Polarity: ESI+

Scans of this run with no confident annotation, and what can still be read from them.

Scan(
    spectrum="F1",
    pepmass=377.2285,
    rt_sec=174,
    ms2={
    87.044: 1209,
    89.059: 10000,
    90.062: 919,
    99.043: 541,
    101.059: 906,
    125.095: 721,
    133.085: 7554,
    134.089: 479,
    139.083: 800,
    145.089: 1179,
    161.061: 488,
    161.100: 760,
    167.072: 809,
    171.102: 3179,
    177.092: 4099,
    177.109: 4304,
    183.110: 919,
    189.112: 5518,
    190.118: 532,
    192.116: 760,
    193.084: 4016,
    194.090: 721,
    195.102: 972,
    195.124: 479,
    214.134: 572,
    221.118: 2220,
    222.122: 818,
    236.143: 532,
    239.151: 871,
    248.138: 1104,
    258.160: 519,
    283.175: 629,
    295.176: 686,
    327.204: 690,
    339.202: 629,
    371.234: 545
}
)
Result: Ion formula probably C17H33N2O7+. The call may need more than this one scan.
Annotated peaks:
  m/z 87.044 C4H7O2+
  m/z 89.059 C4H9O2+
  m/z 99.043 C5H7O2+
  m/z 101.059 C5H9O2+
  m/z 125.095 C8H13O+
  m/z 133.085 C6H13O3+
  m/z 189.112 C9H17O4+ (C8H16N2O3 lost)
  m/z 193.084 C11H13O3+ (C6H20N2O4 lost)
  m/z 283.175 C12H27O7+ (C5H6N2 lost)

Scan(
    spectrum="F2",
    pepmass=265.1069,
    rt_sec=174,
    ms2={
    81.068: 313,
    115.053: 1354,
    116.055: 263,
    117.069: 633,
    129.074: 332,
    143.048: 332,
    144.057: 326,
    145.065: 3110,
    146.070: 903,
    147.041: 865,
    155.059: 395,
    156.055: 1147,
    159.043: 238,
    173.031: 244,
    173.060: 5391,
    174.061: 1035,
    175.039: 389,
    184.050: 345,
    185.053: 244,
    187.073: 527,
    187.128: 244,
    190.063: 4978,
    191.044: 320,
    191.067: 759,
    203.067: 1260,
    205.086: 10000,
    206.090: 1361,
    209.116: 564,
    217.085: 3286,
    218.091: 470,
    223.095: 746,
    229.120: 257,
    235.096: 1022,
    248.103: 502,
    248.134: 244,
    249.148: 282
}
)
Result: The ion is C14H17O5+. This scan alone may not settle the call.
Annotated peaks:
  m/z 115.053 C9H7+ (C5H10O5 lost)
  m/z 117.069 C9H9+ (C5H8O5 lost)
  m/z 145.065 C10H9O+ (C4H8O4 lost)
  m/z 173.060 C11H9O2+ (C3H8O3 lost)
  m/z 205.086 C12H13O3+ (C2H4O2 lost)
  m/z 209.116 C12H17O3+ (C2O2 lost)
  m/z 217.085 C13H13O3+ (CH4O2 lost)
  m/z 223.095 C12H15O4+ (C2H2O lost)
  m/z 235.096 C13H15O4+ (CH2O lost)

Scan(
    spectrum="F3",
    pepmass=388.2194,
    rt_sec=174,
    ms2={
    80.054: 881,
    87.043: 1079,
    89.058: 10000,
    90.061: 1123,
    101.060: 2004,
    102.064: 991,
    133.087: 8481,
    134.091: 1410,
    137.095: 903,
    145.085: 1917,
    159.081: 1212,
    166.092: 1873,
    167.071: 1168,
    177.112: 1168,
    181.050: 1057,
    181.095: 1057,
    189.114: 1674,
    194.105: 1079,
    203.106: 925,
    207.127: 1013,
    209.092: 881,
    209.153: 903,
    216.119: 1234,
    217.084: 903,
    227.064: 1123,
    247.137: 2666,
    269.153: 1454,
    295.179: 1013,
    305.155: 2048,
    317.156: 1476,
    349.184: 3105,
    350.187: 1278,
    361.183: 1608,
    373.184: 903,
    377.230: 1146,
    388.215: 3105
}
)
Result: Low-mass fragments fit 145.085 C7H13O3+, 101.060 C5H9O2+.
